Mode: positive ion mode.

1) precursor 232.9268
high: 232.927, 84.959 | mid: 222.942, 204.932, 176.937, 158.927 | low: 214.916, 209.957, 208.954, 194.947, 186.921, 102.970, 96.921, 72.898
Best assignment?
Likely inorganic or metal-containing ion. tR 22 s.

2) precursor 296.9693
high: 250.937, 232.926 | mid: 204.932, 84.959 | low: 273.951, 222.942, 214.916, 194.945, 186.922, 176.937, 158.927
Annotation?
Likely inorganic or metal-containing ion. tR 34 s.

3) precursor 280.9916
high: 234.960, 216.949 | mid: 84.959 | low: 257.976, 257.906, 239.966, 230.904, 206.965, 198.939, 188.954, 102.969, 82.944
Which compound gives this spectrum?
Likely inorganic or metal-containing ion. tR 34 s.

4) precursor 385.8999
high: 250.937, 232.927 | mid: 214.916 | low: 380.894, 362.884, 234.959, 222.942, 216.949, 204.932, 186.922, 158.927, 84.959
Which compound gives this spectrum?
Likely inorganic or metal-containing ion. tR 35 s.

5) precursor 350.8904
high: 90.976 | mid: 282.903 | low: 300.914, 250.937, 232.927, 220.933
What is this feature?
Likely inorganic or metal-containing ion. tR 35 s.

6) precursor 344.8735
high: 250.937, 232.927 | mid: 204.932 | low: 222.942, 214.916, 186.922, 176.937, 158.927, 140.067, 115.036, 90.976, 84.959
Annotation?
Likely inorganic or metal-containing ion. tR 35 s.

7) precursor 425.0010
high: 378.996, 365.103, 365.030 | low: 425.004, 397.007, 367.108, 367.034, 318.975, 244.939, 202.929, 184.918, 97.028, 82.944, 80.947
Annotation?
Neutral losses: CO to 397.007, CH2O2 to 378.996, C6H12O6 to 244.939. No formula scored well. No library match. tR 38 s.

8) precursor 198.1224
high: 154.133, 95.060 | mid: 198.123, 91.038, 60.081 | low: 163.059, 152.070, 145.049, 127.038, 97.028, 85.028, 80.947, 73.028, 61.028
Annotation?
Likely Hercynine, C[N+](C)(C)C(Cc1cnc[nH]1)C(=O)[O-] (C9H15N3O2, [M+H]+). tR 38 s.
Ranked candidates for C9H15N3O2 [M+H]+: Hercynine, C[N+](C)(C)C(Cc1cnc[nH]1)C(=O)[O-] (0.74); not listed (0.26)
Peaks: m/z 198.123 C9H16N3O2+ (precursor); m/z 154.133 C8H16N3+; m/z 97.028 C5H5O2+; m/z 95.060 C5H7N2+; m/z 85.028 C4H5O2+; m/z 61.028 C2H5O2+; m/z 60.081 C3H10N+ protonated trimethylamine

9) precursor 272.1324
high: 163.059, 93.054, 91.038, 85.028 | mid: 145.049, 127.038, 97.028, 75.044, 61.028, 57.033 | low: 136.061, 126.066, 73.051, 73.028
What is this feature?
[M+NH4]+ of C9H18O8; a weak lead is 2-(alpha-galactosyl)glycerol, OCC(CO)OC1OC(CO)C(O)C(O)C1O or something close to it. Likely class: Glycerolipids. tR 40 s.
Ranked candidates for C9H18O8 [M+NH4]+: 2-(alpha-galactosyl)glycerol, OCC(CO)OC1OC(CO)C(O)C(O)C1O (0.62); OCC(O)COC1OC(CO)C(O)C(O)C1O (0.19); not listed (0.19)
Peaks: m/z 163.059 C6H11O5+; m/z 145.049 C6H9O4+; m/z 127.038 C6H7O3+; m/z 97.028 C5H5O2+; m/z 93.054 C3H9O3+; m/z 91.038 C3H7O3+; m/z 85.028 C4H5O2+; m/z 75.044 C3H7O2+; m/z 73.028 C3H5O2+; m/z 61.028 C2H5O2+; m/z 57.033 C3H5O+

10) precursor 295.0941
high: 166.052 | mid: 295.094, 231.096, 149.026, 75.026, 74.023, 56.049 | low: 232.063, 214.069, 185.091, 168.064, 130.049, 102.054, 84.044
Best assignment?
[M+H]+ of C10H18N2O6S; best candidate, uncertain: gamma-Glutamyl-methionine sulfoxide, C[S+]([O-])CCC(NC(=O)CCC(N)C(=O)O)C(=O)O. Likely class: Carboxylic acids and derivatives. tR 40 s.
Ranked candidates for C10H18N2O6S [M+H]+: gamma-Glutamyl-methionine sulfoxide, C[S+]([O-])CCC(NC(=O)CCC(N)C(=O)O)C(=O)O (0.55); C[S+]([O-])CCC(NC(=O)C(N)CCC(=O)O)C(=O)O (0.04); not listed (0.41)
Peaks: m/z 295.094 C10H19N2O6S+ (precursor); m/z 232.063 C9H14NO4S+; m/z 231.096 C9H15N2O5+; m/z 168.064 C8H10NO3+; m/z 166.052 C5H12NO3S+; m/z 149.026 C5H9O3S+; m/z 130.049 C5H8NO3+; m/z 102.054 C4H8NO2+; m/z 84.044 C4H6NO+; m/z 75.026 C3H7S+; m/z 74.023 C2H4NO2+; m/z 56.049 C3H6N+

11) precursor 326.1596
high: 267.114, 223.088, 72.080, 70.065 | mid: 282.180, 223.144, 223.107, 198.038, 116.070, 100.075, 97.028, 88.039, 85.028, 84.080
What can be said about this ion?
Fragments with one fitting formula: 116.070 C5H10NO2+, 100.075 C5H10NO+, 97.028 C5H5O2+, 88.039 C3H6NO2+, 85.028 C4H5O2+, 84.080 C5H10N+, 72.080 C4H10N+, 70.065 C4H8N+. Commonly read as 84.080 (lysine or pipecolate immonium), 70.065 (proline immonium), though other structures fit. No formula scored well. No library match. tR 40 s.

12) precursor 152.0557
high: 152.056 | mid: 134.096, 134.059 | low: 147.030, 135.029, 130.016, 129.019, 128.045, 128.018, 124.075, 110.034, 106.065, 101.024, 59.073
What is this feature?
Ion formula C5H6N5O+; adduct and structure open. This scan alone may not settle the call. tR 41 s.

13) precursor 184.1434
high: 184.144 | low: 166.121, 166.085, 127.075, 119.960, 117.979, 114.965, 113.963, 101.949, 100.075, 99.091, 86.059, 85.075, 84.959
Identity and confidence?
Best ion formula, uncertain: C9H18N3O+. This spectrum alone may not be enough to confirm it. tR 42 s.

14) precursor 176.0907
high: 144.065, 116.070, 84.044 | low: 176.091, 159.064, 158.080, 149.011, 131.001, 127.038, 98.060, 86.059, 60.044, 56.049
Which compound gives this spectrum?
[M+H]+ of C7H13NO4; best candidate, uncertain: dimethyl 2-aminopentanedioate, COC(=O)CCC(N)C(=O)OC. tR 42 s.
Ranked candidates for C7H13NO4 [M+H]+: dimethyl 2-aminopentanedioate, COC(=O)CCC(N)C(=O)OC (0.69); not listed (0.31)
Peaks: m/z 176.091 C7H14NO4+ (precursor); m/z 159.064 C7H11O4+; m/z 158.080 C7H12NO3+; m/z 144.065 C6H10NO3+; m/z 116.070 C5H10NO2+; m/z 98.060 C5H8NO+; m/z 86.059 C4H8NO+; m/z 84.044 C4H6NO+; m/z 60.044 C2H6NO+; m/z 56.049 C3H6N+

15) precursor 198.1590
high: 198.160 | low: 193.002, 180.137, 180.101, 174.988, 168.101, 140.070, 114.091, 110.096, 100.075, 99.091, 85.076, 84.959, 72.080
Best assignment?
Best ion formula, uncertain: C10H20N3O+. tR 42 s.
Peaks: m/z 198.160 C10H20N3O+ (precursor); m/z 114.091 C6H12NO+; m/z 110.096 C7H12N+; m/z 100.075 C5H10NO+; m/z 99.091 C5H11N2+; m/z 85.076 C4H9N2+; m/z 72.080 C4H10N+

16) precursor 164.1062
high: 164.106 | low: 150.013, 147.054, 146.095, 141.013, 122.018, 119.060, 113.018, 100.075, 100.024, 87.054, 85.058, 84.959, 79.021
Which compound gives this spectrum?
Best ion formula, uncertain: C10H14NO+. tR 43 s.

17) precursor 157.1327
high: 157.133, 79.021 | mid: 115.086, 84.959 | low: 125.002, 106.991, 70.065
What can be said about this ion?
Neutral losses: C3H6 to 115.086. Fragments with one fitting formula: 115.086 C5H11N2O+. No formula scored well. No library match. tR 43 s.

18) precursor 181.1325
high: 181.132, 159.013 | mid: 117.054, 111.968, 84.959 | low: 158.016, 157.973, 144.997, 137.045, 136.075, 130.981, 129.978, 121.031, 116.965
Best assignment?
Neutral losses: C2H7N to 136.075. Fragments with one fitting formula: 136.075 C8H10NO+. Commonly read as 136.075 (tyrosine immonium), though other structures fit. No formula scored well. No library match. tR 44 s.

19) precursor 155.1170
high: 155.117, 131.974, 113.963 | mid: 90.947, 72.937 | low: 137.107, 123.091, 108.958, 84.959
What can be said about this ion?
Best ion formula, uncertain: C8H15N2O+. This spectrum alone may not be enough to confirm it. Much of the strong signal is not assigned to this ion. tR 44 s.

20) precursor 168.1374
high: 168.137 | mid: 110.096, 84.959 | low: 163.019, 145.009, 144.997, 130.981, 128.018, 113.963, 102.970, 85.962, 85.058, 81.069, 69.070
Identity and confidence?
Best ion formula, uncertain: C10H18NO+. tR 44 s.

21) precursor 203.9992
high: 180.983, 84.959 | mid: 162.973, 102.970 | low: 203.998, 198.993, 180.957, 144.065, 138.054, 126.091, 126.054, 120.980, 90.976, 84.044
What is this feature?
Likely inorganic or metal-containing ion. tR 44 s.

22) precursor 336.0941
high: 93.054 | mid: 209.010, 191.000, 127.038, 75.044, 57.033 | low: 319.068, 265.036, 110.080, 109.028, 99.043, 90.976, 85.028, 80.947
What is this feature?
[M+NH4]+ of C9H18O10S; a weak lead is O=S(=O)(O)CC1OC(OCC(O)CO)C(O)C(O)C1O or something close to it. Likely class: Glycerolipids. tR 45 s.
Ranked candidates for C9H18O10S [M+NH4]+: O=S(=O)(O)CC1OC(OCC(O)CO)C(O)C(O)C1O (0.68); O=S(=O)(O)CC1OC(OC(CO)CO)C(O)C(O)C1O (0.09); not listed (0.23)
Peaks: m/z 319.068 C9H19O10S+; m/z 265.036 C9H13O7S+; m/z 209.010 C6H9O6S+; m/z 191.000 C6H7O5S+; m/z 127.038 C6H7O3+; m/z 109.028 C6H5O2+; m/z 93.054 C3H9O3+; m/z 85.028 C4H5O2+; m/z 75.044 C3H7O2+; m/z 57.033 C3H5O+

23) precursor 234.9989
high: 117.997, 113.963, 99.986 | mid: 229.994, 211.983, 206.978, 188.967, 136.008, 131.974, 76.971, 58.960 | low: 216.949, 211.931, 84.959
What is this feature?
Likely inorganic or metal-containing ion. tR 46 s.

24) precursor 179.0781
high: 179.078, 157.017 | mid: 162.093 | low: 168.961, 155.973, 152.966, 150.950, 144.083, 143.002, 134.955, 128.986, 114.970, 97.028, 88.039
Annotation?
Fragments with one fitting formula: 97.028 C5H5O2+, 88.039 C3H6NO2+. No formula scored well. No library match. tR 47 s.

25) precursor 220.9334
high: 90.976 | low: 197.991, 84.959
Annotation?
Likely inorganic or metal-containing ion. tR 47 s.

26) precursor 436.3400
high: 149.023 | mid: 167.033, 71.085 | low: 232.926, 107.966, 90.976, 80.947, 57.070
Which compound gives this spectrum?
C26H46NO4+; most likely C26H42O4 as [M+NH4]+. No structure assigned. tR 49 s.
Ranked candidates for C26H42O4 [M+NH4]+: Dinonyl phthalate, CCCCCCCCCOC(=O)c1ccccc1C(=O)OCCCCCCCCC (0.11); Octyl decyl phthalate, CCCCCCCCCCOC(=O)c1ccccc1C(=O)OCCCCCCCC (0.05); 1-O-heptyl 2-O-undecyl benzene-1,2-dicarboxylate, CCCCCCCCCCCOC(=O)c1ccccc1C(=O)OCCCCCCC (0.04); bis(2-ethylheptyl) benzene-1,2-dicarboxylate, CCCCCC(CC)COC(=O)c1ccccc1C(=O)OCC(CC)CCCCC (0.03); not listed (0.77)
Peaks: m/z 167.033 C8H7O4+; m/z 149.023 C8H5O3+; m/z 71.085 C5H11+; m/z 57.070 C4H9+

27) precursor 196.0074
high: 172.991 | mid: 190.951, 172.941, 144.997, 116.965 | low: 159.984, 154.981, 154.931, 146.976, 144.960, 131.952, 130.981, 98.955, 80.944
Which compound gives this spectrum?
Likely inorganic or metal-containing ion. tR 51 s.

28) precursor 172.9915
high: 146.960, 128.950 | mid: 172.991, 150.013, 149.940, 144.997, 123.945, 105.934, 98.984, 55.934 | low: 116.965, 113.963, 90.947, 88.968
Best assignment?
Likely inorganic or metal-containing ion. tR 52 s.

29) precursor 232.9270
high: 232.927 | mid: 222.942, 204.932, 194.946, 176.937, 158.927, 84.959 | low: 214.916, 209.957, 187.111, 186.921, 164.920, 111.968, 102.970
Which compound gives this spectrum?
Likely inorganic or metal-containing ion. tR 53 s.

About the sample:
Listed for the study as a whole: environmental samples, Synechococcus
MS platform: Q Exactive Plus
Study design: Interlaboratory comparison of LC-MS analysis of marine dissolved organic matter and algal extracts. Samples include an algal extract (A), a marine sample (M), and mixtures of the algal extract spiked into M at different amounts, run in triplicate.
Preparation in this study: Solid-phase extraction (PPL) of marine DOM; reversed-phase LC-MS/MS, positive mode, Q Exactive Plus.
Method: positive mode MS2, Q Exactive Plus
Material: algal extract
Project: DOM Inter-Laboratory-LCMS-2021-Lab030
